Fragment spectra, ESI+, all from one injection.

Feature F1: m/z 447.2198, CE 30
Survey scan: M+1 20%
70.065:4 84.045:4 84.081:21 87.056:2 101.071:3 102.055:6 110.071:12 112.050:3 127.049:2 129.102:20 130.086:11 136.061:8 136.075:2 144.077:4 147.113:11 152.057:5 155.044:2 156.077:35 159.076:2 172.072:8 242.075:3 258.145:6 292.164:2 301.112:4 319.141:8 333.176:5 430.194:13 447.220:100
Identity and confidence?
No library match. Formula candidates: C17H31N6O8+ (score 0.72, explains 93%). If right, neutral C17H30N6O8, [M+H]+. Assuming C17H31N6O8+: main product ions: 430.194 C17H28N5O8+, 319.141 C15H19N4O4+, 258.145 C11H20N3O4+, 172.072 C6H10N3O3+, 159.076 C6H11N2O3+, 156.077 C6H10N3O2+, 152.057 C5H6N5O+, 147.113 C6H15N2O2+, 144.077 C5H10N3O2+, 130.086 C6H12NO2+, 129.102 C6H13N2O+, 127.049 C5H7N2O2+, 112.050 C4H6N3O+, 110.071 C5H8N3+, 102.055 C4H8NO2+, 101.071 C4H9N2O+, 87.056 C3H7N2O+, 84.081 C5H10N+, 84.045 C4H6NO+, 70.065 C4H8N+. Losses from the precursor: NH3 to 430.194. Elutes at 10.3 min.

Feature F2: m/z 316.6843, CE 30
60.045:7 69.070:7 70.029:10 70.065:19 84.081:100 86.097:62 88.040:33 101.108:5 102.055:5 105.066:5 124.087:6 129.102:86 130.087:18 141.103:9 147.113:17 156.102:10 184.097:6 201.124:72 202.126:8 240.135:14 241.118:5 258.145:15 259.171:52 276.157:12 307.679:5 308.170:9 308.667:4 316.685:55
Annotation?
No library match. Formula: undetermined. Small ions: 102.055 C4H8NO2+, 101.108 C5H13N2+, 88.040 C3H6NO2+, 86.097 C5H12N+, 84.081 C5H10N+, 70.065 C4H8N+, 70.029 C3H4NO+, 69.070 C5H9+, 60.045 C2H6NO+. Elutes at 10.3 min.

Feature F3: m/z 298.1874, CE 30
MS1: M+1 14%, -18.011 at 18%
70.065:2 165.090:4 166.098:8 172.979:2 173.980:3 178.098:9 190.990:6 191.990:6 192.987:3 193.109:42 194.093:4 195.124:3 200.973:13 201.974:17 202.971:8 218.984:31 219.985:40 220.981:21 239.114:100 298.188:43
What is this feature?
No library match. Formula: undetermined. Losses from the precursor: C3H9N to 239.114. Small ions: 166.098 C8H12N3O+. Elutes at 10.4 min.

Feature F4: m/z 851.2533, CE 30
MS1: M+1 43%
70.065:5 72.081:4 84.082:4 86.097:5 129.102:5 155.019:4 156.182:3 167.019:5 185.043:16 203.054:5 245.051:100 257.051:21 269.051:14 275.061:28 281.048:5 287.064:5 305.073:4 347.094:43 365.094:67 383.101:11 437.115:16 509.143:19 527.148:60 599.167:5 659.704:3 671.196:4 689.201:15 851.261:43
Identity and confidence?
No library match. Formula: undetermined. Losses from the precursor: C6H10O5 to 689.201, C12H20O10 to 527.148. Elutes at 10.4 min.

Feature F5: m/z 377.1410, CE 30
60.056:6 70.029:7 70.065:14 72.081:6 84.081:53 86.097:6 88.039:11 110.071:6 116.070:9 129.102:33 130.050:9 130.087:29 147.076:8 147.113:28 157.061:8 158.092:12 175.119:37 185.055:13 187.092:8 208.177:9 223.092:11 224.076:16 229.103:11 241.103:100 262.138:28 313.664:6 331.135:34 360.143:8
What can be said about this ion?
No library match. Formula: undetermined. Losses from the precursor: CH2O2 to 331.135. Small ions: 157.061 C6H9N2O3+, 147.113 C6H15N2O2+, 130.087 C6H12NO2+, 130.050 C5H8NO3+, 129.102 C6H13N2O+, 110.071 C5H8N3+, 88.039 C3H6NO2+, 86.097 C5H12N+, 84.081 C5H10N+, 72.081 C4H10N+, 70.065 C4H8N+, 70.029 C3H4NO+. The spectrum may be mixed. Elutes at 10.4 min.

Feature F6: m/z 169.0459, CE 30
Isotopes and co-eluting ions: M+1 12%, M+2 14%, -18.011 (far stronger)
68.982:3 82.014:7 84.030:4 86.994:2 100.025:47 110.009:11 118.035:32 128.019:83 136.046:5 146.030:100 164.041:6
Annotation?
Probably not a sample metabolite as such: magnesium adduct ion, MgC5H9N2O3+. (p = 0.91). Elutes at 10.4 min.

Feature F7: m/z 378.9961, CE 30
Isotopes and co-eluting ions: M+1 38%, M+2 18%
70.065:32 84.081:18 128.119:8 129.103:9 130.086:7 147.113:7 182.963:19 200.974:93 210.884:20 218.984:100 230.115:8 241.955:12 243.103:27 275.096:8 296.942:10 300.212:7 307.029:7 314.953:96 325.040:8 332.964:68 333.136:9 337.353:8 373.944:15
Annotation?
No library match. Formula: undetermined. Small ions: 147.113 C6H15N2O2+, 70.065 C4H8N+. Elutes at 10.4 min.

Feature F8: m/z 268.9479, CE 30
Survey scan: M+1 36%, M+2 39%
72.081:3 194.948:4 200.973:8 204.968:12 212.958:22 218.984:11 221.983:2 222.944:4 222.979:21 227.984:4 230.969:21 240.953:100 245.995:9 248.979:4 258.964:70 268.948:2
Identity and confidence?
Likely inorganic or metal-containing ion. (p = 0.80). Elutes at 10.4 min.

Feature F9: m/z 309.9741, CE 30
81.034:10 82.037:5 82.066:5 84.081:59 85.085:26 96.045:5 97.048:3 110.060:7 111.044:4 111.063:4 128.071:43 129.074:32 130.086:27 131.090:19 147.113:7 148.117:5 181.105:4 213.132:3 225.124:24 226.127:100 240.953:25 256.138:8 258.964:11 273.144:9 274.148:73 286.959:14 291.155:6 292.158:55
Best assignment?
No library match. Formula: undetermined. Small ions: 96.045 C5H6NO+, 84.081 C5H10N+, 82.066 C5H8N+. The spectrum may be mixed. Elutes at 10.4 min.

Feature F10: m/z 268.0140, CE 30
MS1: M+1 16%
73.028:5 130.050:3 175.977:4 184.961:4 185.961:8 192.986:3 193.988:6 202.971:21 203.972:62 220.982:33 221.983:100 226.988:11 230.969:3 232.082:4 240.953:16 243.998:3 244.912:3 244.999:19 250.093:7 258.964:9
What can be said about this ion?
Likely inorganic or metal-containing ion. (p = 0.80). Elutes at 10.4 min.

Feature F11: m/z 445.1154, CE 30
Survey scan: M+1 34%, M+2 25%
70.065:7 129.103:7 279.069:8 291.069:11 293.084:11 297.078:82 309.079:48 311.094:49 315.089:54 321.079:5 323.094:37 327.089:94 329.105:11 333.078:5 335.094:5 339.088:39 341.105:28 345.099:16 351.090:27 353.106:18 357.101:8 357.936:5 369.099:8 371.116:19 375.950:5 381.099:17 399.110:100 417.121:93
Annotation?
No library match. Formula candidates: C18H22N4NaO6S+ (score 0.15, explains 100%). Losses from the precursor: CO to 417.121, CH2O2 to 399.110, CH2O2 + H2O to 381.099, C2H2O3 to 371.116. Small ions: 129.103 C6H13N2O+, 70.065 C4H8N+. Elutes at 10.5 min.

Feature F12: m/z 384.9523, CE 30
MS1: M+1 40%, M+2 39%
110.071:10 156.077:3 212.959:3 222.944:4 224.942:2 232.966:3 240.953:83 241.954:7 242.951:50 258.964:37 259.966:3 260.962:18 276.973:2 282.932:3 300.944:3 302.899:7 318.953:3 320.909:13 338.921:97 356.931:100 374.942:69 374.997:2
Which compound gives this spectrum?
Likely inorganic or metal-containing ion. (p = 0.65). Elutes at 10.5 min.

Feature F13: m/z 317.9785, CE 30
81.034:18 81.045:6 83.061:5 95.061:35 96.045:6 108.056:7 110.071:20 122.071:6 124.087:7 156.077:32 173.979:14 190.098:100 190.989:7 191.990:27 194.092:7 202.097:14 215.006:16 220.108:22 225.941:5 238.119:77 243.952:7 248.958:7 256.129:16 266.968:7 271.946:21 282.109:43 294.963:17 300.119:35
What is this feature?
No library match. Formula: undetermined. Small ions: 110.071 C5H8N3+, 108.056 C5H6N3+, 96.045 C5H6NO+, 95.061 C5H7N2+, 83.061 C4H7N2+. The spectrum may be mixed. Elutes at 10.5 min.

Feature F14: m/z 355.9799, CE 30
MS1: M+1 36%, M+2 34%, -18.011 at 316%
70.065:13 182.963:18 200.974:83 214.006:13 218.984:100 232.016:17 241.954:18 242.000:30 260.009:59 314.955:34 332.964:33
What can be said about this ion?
Likely inorganic or metal-containing ion. (p = 0.80). Elutes at 10.5 min.

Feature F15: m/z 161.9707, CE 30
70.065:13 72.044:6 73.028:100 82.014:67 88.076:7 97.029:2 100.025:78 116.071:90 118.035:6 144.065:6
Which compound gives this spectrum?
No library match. Formula: undetermined. Losses from the precursor: SO3 to 82.014. The spectrum may be mixed. Elutes at 10.5 min.

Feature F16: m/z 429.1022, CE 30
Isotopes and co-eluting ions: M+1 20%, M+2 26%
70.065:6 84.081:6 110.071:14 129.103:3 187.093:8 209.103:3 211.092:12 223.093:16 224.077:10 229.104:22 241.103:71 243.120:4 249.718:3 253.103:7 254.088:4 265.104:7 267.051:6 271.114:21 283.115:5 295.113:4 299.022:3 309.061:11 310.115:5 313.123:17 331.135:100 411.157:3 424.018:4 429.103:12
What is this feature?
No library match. Formula: undetermined. Small ions: 110.071 C5H8N3+, 70.065 C4H8N+. Elutes at 10.5 min.

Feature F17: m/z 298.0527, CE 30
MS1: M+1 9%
55.018:5[C3H3O+] 70.065:4 74.024:4[C2H4NO2+] 84.045:5[C4H6NO+] 84.081:4 85.040:4[C3H5N2O+] 92.017:6[C2H6NOS+] 110.071:5[C5H8N3+] 112.039:9[C5H6NO2+] 122.027:23[C3H8NO2S+] 130.050:49[C5H8NO3+] 131.045:21[C4H7N2O3+] 145.061:8[C5H9N2O3+] 151.983:7[C3H6NO2S2+] 153.999:6[C3H8NO2S2+] 177.033:100[C5H9N2O3S+] 178.000:4[C5H8NO2S2+] 179.049:6[C5H11N2O3S+] 191.989:4 193.108:7 195.026:7[C5H11N2O2S2+] 200.973:5 201.974:7[C5H4N3O2S2+] 218.983:13 219.984:24[C5H6N3O3S2+] 235.021:22[C7H11N2O3S2+] 239.114:22 298.053:79[C8H16N3O5S2+ (precursor)]
Which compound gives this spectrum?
[M+H]+ of C8H15N3O5S2; probably Cystinylglycine, NC(CSSCC(N)C(=O)NCC(=O)O)C(=O)O or a near isomer. Class: Carboxylic acids and derivatives. (p = 0.79). Elutes at 10.6 min.
Candidates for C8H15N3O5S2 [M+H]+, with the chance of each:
- 0.79 Cystinylglycine, NC(CSSCC(N)C(=O)NCC(=O)O)C(=O)O
- 0.04 NCC(=O)NC(CSSCC(N)C(=O)O)C(=O)O
- 0.17 not listed

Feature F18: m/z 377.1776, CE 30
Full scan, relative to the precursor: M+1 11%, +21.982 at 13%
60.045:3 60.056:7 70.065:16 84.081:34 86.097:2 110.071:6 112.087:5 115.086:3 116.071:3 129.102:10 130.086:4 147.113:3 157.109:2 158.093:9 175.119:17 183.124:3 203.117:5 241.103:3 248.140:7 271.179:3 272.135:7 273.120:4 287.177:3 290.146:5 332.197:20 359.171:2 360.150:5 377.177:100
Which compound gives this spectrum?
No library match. Formula: undetermined. Losses from the precursor: NH3 to 360.150. Small ions: 158.093 C6H12N3O2+, 147.113 C6H15N2O2+, 130.086 C6H12NO2+, 129.102 C6H13N2O+, 116.071 C5H10NO2+, 115.086 C5H11N2O+, 112.087 C5H10N3+, 110.071 C5H8N3+, 86.097 C5H12N+, 70.065 C4H8N+, 60.045 C2H6NO+. Elutes at 10.6 min.

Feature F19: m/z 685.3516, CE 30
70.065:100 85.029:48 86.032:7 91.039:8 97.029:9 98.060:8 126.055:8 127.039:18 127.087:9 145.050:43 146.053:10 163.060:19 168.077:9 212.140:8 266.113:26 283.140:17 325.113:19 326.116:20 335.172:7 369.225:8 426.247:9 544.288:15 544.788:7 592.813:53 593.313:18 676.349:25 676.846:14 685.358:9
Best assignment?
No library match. Formula: undetermined. Small ions: 168.077 C7H10N3O2+, 163.060 C6H11O5+, 145.050 C6H9O4+, 127.087 C6H11N2O+, 127.039 C6H7O3+, 126.055 C6H8NO2+, 98.060 C5H8NO+, 97.029 C5H5O2+, 91.039 C3H7O3+, 85.029 C4H5O2+, 70.065 C4H8N+. The spectrum may be mixed. Elutes at 10.6 min.

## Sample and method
Instrument: Thermo Q Exactive HF hybrid Orbitrap
Run details: run type: pooled QC; chromatography: HILIC; XBridge BEH Amide (100 x 2.1mm,2.5um); material: Feces
Data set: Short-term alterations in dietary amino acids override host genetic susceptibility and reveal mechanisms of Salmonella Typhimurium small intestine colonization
